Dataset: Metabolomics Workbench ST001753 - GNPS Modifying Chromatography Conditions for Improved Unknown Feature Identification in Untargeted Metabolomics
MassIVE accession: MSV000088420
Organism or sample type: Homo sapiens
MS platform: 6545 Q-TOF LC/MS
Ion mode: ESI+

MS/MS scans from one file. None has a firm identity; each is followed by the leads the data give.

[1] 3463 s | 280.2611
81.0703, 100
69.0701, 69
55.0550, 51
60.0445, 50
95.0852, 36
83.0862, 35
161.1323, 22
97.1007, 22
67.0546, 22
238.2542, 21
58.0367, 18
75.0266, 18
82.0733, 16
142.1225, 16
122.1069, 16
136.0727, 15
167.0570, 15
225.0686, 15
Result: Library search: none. No confident formula. Low-mass fragments fit 97.1007 C7H13+, 69.0701 C5H9+, 67.0546 C5H7+, 60.0445 C2H6NO+.

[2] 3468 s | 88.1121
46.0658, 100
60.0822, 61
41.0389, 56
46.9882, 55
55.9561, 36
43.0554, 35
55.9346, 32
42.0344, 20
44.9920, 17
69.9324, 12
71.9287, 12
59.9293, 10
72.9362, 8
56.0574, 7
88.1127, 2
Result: Likely formula C5H13N ([M+H]+, ion C5H14N+).

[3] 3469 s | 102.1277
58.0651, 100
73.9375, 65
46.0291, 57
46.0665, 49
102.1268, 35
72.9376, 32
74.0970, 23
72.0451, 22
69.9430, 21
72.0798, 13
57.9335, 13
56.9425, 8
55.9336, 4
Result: Best ion formula, uncertain: C6H16N+. This spectrum alone may not be enough to confirm it.

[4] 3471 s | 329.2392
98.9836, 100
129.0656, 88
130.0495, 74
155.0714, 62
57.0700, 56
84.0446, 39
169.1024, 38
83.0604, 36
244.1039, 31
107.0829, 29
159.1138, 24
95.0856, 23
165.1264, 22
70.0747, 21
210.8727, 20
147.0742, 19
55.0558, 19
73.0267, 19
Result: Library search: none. No confident formula. Low-mass fragments fit 129.0656 C5H9N2O2+, 95.0856 C7H11+, 84.0446 C4H6NO+, 83.0604 C4H7N2+, 57.0700 C4H9+. Often a marker: 84.0446 (glutamate or glutamine fragment); isomers are possible.

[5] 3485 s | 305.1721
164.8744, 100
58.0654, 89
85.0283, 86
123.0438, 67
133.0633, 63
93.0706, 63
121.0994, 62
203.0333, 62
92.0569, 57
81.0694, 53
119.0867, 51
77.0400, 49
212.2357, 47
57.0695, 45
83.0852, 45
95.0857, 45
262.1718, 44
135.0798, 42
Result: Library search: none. No confident formula. Low-mass fragments fit 95.0857 C7H11+, 85.0283 C4H5O2+, 83.0852 C6H11+, 81.0694 C6H9+, 58.0654 C3H8N+, 57.0695 C4H9+.

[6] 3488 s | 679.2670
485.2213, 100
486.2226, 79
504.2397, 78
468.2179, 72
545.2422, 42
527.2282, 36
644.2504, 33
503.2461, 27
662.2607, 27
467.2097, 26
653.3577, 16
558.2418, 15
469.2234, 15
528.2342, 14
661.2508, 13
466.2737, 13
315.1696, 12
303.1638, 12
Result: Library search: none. No confident formula.

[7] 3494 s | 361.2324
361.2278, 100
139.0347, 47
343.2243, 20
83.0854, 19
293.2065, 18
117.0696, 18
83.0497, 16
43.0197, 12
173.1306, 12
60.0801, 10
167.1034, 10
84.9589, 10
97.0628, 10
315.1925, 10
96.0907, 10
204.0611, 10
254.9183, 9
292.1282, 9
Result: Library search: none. No confident formula. Low-mass fragments fit 117.0696 C9H9+, 83.0854 C6H11+, 83.0497 C5H7O+, 60.0801 C3H10N+.

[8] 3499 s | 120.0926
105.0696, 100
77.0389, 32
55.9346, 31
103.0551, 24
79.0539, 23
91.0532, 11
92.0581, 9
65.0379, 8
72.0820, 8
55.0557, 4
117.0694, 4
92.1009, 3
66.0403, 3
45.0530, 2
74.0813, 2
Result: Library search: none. No confident formula. Low-mass fragments fit 105.0696 C8H9+, 79.0539 C6H7+, 77.0389 C6H5+, 65.0379 C5H5+.

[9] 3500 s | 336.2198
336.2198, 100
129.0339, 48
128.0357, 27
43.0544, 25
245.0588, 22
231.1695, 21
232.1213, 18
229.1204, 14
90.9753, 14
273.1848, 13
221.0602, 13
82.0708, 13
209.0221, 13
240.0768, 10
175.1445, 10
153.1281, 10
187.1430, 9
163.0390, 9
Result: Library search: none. No confident formula. Low-mass fragments fit 43.0544 C3H7+.

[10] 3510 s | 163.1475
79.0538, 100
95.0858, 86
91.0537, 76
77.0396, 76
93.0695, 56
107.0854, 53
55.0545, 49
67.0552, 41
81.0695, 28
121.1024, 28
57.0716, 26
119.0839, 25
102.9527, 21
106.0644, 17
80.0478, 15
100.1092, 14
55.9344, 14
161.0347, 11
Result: Best ion formula, uncertain: C12H19+. This spectrum alone may not be enough to confirm it. Estimated probability 0.82.
Peak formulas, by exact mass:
- 107.0854 C8H11+ loss of C4H8
- 95.0858 C7H11+ loss of C5H8
- 93.0695 C7H9+ loss of C5H10
- 91.0537 C7H7+ loss of C5H12
- 81.0695 C6H9+ loss of C6H10
- 79.0538 C6H7+ loss of C6H12
- 55.0545 C4H7+

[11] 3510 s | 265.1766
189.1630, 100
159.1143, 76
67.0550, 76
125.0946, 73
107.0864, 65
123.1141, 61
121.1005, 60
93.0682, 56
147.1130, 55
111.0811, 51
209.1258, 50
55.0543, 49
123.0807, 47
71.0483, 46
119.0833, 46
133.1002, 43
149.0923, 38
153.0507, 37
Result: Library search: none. No confident formula. Low-mass fragments fit 111.0811 C7H11O+, 67.0550 C5H7+, 55.0543 C4H7+.

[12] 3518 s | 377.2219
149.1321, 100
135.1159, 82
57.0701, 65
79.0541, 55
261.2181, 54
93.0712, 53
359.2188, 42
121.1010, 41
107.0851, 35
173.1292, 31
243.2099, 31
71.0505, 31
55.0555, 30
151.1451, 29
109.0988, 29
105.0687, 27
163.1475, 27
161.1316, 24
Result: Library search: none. No confident formula. Low-mass fragments fit 163.1475 C12H19+, 161.1316 C12H17+, 149.1321 C11H17+, 135.1159 C10H15+, 121.1010 C9H13+, 107.0851 C8H11+, 79.0541 C6H7+, 57.0701 C4H9+.

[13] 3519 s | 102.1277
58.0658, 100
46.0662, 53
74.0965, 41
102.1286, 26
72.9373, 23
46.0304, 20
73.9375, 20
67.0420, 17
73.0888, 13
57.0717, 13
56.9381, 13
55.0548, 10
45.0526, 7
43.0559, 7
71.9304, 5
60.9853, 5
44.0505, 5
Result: Best ion formula, uncertain: C6H16N+. This spectrum alone may not be enough to confirm it.

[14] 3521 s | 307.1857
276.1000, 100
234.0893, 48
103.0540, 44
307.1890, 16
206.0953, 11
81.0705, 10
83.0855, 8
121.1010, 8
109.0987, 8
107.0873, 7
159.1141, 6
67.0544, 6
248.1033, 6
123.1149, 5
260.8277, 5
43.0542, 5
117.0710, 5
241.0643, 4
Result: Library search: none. No confident formula. Low-mass fragments fit 121.1010 C9H13+, 103.0540 C8H7+, 83.0855 C6H11+, 81.0705 C6H9+, 67.0544 C5H7+.

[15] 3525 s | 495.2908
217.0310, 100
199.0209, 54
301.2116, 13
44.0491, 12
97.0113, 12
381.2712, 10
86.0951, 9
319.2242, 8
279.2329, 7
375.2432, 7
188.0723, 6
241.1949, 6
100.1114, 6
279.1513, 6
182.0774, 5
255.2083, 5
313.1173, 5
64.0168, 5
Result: Best ion formula, uncertain: C25H44NaO8+. Estimated probability 0.81.
Peak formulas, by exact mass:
- 319.2242 C18H32NaO3+
- 279.2329 C18H31O2+
- 241.1949 C18H25+
- 217.0310 C6H10NaO7+
- 199.0209 C6H8NaO6+

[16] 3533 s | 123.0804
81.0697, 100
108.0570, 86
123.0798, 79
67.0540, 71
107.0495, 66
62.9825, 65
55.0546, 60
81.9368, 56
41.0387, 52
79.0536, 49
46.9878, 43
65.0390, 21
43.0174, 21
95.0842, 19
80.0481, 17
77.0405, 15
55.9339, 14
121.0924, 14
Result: Likely formula C8H10O ([M+H]+, ion C8H11O+). Estimated probability 0.78.
Peak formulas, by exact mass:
- 123.0798 C8H11O+ (precursor)
- 108.0570 C7H8O+•
- 107.0495 C7H7O+ loss of CH4
- 81.0697 C6H9+ loss of C2H2O
- 79.0536 C6H7+ loss of C2H4O
- 67.0540 C5H7+ loss of C3H4O
- 65.0390 C5H5+ loss of C3H6O
- 55.0546 C4H7+ loss of C4H4O
- 43.0174 C2H3O+ loss of C6H8
- 41.0387 C3H5+ loss of C5H6O

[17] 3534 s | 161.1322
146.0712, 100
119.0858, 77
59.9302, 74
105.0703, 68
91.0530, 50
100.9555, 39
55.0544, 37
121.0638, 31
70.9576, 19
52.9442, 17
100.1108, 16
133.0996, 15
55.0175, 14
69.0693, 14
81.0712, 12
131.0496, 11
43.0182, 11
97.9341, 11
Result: Best ion formula, uncertain: C12H17+. Much of the strong signal is not assigned to this ion.

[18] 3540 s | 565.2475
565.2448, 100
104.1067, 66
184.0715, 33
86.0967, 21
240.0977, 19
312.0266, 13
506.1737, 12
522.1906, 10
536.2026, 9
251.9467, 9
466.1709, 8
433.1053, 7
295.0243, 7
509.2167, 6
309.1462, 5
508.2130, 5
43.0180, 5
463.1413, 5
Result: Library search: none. No confident formula. Losses from the precursor: C3H9N to 506.1737. Low-mass fragments fit 104.1067 C5H14NO+, 86.0967 C5H12N+, 43.0180 C2H3O+. Often a marker: 104.1067 (choline); isomers are possible.

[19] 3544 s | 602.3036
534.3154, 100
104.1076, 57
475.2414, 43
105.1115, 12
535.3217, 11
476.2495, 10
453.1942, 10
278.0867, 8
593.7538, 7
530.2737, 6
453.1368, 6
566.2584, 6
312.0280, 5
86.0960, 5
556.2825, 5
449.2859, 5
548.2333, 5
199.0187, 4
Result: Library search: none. No confident formula. Low-mass fragments fit 104.1076 C5H14NO+, 86.0960 C5H12N+. Often a marker: 104.1076 (choline); isomers are possible.

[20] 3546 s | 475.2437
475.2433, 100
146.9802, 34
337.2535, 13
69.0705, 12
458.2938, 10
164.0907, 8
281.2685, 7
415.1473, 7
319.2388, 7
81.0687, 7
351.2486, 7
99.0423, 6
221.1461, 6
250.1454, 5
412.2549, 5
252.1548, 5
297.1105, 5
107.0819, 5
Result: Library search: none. No confident formula. Low-mass fragments fit 69.0705 C5H9+.

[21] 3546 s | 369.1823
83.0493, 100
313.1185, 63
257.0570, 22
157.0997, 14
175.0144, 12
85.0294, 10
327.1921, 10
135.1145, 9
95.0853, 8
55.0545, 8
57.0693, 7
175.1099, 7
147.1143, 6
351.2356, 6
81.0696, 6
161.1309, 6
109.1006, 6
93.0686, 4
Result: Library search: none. No confident formula. Low-mass fragments fit 109.1006 C8H13+, 95.0853 C7H11+, 83.0493 C5H7O+, 81.0696 C6H9+, 57.0693 C4H9+, 55.0545 C4H7+.

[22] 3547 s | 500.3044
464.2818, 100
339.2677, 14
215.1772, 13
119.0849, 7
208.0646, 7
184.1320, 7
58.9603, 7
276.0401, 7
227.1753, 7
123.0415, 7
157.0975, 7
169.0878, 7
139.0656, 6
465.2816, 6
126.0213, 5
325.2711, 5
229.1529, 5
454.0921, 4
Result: [M+H]+ of C26H45NO6S; a weak lead is Taurodeoxycholic acid, CC(CCC(=O)NCCS(=O)(=O)O)C1CCC2C3CCC4CC(O)CCC4(C)C3CC(O)C12C or something close to it. Estimated probability 0.52.
Peak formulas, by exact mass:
- 464.2818 C26H42NO4S+ loss of 2 H2O
- 339.2677 C24H35O+
- 208.0646 C7H14NO4S+
- 184.1320 C10H18NO2+
- 126.0213 C2H8NO3S+
- 119.0849 C9H11+
Ranked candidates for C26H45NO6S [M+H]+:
- Taurodeoxycholic acid, CC(CCC(=O)NCCS(=O)(=O)O)C1CCC2C3CCC4CC(O)CCC4(C)C3CC(O)C12C, p=0.32
- CC(CCC(=O)NCCS(=O)(=O)O)C1CCC2C1C(C)CC1C2C(O)CC2CC(O)CCC21C, p=0.10
- Taurochenodeoxycholic acid, CC(CCC(=O)NCCS(=O)(=O)O)C1CCC2C3C(O)CC4CC(O)CCC4(C)C3CCC12C, p=0.06
- something else, p=0.52

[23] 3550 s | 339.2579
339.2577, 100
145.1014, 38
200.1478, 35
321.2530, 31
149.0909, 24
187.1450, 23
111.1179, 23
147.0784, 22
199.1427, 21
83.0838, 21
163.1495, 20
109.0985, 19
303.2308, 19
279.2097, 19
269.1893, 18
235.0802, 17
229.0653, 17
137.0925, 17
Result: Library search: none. No confident formula.

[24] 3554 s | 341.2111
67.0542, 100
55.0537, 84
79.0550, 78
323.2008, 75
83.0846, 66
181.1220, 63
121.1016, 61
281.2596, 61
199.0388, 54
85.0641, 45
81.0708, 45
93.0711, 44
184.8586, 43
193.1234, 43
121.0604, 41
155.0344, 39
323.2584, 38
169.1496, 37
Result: Composition C22H29O3+; not identified further.

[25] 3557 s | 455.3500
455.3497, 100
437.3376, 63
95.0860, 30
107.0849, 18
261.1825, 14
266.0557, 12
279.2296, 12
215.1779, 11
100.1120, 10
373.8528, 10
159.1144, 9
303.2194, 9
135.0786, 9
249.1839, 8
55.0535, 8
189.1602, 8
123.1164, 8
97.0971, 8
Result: Best ion formula, uncertain: C30H47O3+.
